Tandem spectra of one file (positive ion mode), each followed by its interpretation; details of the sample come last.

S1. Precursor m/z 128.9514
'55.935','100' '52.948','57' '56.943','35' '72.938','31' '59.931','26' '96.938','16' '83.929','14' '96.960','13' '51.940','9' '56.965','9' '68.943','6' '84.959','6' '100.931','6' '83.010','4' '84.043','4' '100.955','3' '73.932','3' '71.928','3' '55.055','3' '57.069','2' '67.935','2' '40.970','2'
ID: Likely inorganic or metal-containing ion.

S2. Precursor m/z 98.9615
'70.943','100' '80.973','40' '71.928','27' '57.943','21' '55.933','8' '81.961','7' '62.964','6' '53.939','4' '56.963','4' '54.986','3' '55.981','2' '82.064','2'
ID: Likely inorganic or metal-containing ion.

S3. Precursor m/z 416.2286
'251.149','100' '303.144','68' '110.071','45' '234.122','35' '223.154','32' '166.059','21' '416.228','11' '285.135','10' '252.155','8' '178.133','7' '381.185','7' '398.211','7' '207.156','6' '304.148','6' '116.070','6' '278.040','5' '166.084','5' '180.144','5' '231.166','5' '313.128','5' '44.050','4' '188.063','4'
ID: Tentatively CC(C)CC(N)C(=O)NC(Cc1cnc[nH]1)C(=O)NC(Cc1ccccc1)C(=O)O or a related isomer (C21H29N5O4, [M+H]+). Class: Polypeptides.
Chance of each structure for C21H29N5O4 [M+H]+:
CC(C)CC(N)C(=O)NC(Cc1cnc[nH]1)C(=O)NC(Cc1ccccc1)C(=O)O 51%
CCC(C)C(N)C(=O)NC(Cc1cnc[nH]1)C(=O)NC(Cc1ccccc1)C(=O)O 6%
not listed 43%
Fragment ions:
416.228: C21H30N5O4+ (precursor)
313.128: C16H17N4O3+ (loss of C5H13NO)
303.144: C15H19N4O3+ (loss of C6H11NO)
251.149: C12H19N4O2+ (loss of C9H11NO2)
234.122: C12H16N3O2+ (loss of C9H14N2O2)
178.133: C10H16N3+
116.070: C5H10NO2+
110.071: C5H8N3+
44.050: C2H6N+

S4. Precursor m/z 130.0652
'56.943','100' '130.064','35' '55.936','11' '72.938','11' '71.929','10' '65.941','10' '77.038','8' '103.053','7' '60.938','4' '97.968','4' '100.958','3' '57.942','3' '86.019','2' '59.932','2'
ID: Best ion formula, uncertain: C9H8N+. The call may need more than this one scan. Much of the strong signal is not assigned to this ion.

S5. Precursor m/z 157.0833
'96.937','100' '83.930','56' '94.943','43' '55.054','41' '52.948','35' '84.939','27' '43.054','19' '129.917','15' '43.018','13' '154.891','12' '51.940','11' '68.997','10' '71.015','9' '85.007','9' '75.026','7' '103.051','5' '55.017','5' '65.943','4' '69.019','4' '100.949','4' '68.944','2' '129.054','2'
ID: Small ions: 55.017 C3H3O+, 43.054 C3H7+.

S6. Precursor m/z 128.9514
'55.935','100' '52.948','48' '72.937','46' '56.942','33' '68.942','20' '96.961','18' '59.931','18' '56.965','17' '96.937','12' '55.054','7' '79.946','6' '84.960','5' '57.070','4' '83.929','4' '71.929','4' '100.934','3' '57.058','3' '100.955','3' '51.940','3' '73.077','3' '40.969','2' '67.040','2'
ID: Likely inorganic or metal-containing ion.

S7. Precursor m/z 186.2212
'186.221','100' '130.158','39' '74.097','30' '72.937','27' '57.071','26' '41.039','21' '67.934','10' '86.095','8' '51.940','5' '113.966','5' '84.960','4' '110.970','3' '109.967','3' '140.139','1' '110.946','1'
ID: Best ion formula, uncertain: C12H28N+. The call may need more than this one scan.
Fragment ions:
186.221: C12H28N+ (precursor)
130.158: C8H20N+ (loss of C4H8)
74.097: C4H12N+ (loss of C8H16)
57.071: C4H9+ (loss of C8H19N)
41.039: C3H5+ (loss of C9H23N)

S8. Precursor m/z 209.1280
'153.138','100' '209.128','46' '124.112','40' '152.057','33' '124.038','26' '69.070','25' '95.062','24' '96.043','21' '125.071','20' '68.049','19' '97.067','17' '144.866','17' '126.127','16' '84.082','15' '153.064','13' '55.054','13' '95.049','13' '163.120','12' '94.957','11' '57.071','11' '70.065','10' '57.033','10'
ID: Best ion formula, uncertain: C11H17N2O2+.
Fragment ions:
209.128: C11H17N2O2+ (precursor)
153.138: C9H17N2+ (loss of C2O2)
152.057: C7H8N2O2+•
126.127: C8H16N+ (loss of C3HNO2)
125.071: C6H9N2O+ (loss of C5H8O)
124.112: C8H14N+ (loss of C3H3NO2)
95.049: C6H7O+ (loss of C5H10N2O)
70.065: C4H8N+ (loss of C7H9NO2)
69.070: C5H9+ (loss of C6H8N2O2)
68.049: C4H6N+ (loss of C7H11NO2)
57.071: C4H9+ (loss of C7H8N2O2)
57.033: C3H5O+ (loss of C8H12N2O)
55.054: C4H7+ (loss of C7H10N2O2)

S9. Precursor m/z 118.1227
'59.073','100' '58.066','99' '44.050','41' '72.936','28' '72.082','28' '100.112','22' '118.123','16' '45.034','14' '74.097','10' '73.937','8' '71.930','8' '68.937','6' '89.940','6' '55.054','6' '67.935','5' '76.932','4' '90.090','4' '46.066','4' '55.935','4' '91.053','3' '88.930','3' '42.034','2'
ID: Likely N,N-Diethylethanolamine, CCN(CC)CCO (C6H15NO, [M+H]+). Class: Organonitrogen compounds.
Chance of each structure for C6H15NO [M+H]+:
N,N-Diethylethanolamine, CCN(CC)CCO 83%
not listed 17%
Fragment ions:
118.123: C6H16NO+ (precursor)
100.112: C6H14N+ (loss of H2O)
90.090: C4H12NO+ (loss of C2H4)
74.097: C4H12N+ (loss of C2H4O)
72.082: C4H10N+ (loss of C2H6O)
58.066: C3H8N+ (loss of C3H8O)
55.054: C4H7+ (loss of C2H9NO)
45.034: C2H5O+ (loss of C4H11N)
44.050: C2H6N+ (loss of C4H10O)

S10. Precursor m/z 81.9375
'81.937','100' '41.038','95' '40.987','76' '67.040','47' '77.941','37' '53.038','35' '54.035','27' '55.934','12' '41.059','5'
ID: No annotation.

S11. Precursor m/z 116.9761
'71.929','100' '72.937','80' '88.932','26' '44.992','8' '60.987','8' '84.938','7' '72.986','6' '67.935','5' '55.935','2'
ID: Likely inorganic or metal-containing ion.

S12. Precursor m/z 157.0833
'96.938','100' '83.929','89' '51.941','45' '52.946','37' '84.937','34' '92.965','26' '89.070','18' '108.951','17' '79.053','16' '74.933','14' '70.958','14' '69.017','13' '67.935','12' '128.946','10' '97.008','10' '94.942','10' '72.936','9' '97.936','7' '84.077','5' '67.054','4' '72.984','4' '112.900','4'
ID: Likely inorganic or metal-containing ion.

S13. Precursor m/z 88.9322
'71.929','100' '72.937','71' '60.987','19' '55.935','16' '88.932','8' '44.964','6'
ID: Likely inorganic or metal-containing ion.

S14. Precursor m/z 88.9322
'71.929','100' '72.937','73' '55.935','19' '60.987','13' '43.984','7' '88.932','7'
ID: Likely inorganic or metal-containing ion.

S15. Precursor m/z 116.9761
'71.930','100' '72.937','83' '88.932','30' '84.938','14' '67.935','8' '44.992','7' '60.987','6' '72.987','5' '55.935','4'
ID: Likely inorganic or metal-containing ion.

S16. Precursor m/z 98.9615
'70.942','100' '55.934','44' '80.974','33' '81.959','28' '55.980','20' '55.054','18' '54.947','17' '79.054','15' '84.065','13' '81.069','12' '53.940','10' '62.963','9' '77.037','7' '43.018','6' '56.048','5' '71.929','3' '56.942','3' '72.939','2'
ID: Likely inorganic or metal-containing ion.

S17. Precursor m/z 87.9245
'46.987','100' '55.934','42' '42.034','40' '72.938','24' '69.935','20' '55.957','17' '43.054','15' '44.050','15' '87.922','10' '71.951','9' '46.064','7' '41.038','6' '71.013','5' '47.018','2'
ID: Likely inorganic or metal-containing ion.

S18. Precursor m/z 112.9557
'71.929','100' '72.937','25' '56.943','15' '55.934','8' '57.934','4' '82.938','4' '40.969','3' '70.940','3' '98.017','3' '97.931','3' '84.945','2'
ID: Likely inorganic or metal-containing ion.

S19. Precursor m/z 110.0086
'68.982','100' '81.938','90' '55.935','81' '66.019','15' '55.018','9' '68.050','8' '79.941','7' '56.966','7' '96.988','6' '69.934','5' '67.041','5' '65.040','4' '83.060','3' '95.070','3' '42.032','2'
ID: Likely inorganic or metal-containing ion.

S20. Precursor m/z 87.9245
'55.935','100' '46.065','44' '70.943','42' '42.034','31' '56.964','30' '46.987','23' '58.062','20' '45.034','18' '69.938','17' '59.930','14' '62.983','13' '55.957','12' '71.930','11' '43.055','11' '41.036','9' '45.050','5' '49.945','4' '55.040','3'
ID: Losses from the precursor: CO to 59.930.

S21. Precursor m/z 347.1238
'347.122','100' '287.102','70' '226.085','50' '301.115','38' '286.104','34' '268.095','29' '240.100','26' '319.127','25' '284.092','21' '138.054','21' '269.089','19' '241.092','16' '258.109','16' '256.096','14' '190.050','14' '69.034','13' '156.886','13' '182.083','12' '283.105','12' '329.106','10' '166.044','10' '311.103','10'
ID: Best ion formula, uncertain: C17H19N2O6+.
Fragment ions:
347.122: C17H19N2O6+ (precursor)
319.127: C16H19N2O5+ (loss of CO)
311.103: C17H15N2O4+ (loss of 2 H2O)
287.102: C15H15N2O4+ (loss of C2H4O2)
284.092: C16H14NO4+ (loss of CH5NO2)
283.105: C13H17NO6+•
269.089: C12H15NO6+•
268.095: C16H14NO3+ (loss of CH5NO3)
256.096: C15H14NO3+ (loss of C2H5NO3)
240.100: C12H16O5+•
226.085: C14H12NO2+ (loss of C3H7NO4)
190.050: C10H8NO3+ (loss of C7H11NO3)
182.083: C12H10N2+•
138.054: C7H8NO2+
69.034: C4H5O+

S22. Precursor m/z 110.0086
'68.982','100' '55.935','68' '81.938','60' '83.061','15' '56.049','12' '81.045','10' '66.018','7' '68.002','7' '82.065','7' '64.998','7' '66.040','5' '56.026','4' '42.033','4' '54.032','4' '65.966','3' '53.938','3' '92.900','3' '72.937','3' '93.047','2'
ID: Likely inorganic or metal-containing ion.

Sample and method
Sample origin: Homo sapiens
Mass spectrometer: 6545 Q-TOF LC/MS
Title: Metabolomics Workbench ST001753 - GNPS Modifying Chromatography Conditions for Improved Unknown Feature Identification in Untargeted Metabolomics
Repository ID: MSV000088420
